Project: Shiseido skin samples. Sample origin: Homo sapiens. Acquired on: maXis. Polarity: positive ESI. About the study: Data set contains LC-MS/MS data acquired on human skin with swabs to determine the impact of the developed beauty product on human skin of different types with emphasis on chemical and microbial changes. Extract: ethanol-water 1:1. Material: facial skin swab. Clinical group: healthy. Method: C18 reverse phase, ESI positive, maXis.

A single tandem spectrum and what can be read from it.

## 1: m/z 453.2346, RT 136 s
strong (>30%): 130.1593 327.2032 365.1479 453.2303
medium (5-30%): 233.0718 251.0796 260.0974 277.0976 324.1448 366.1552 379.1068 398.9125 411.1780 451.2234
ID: By mass alone: 130.1593 C8H20N+. No formula scored well. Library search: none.
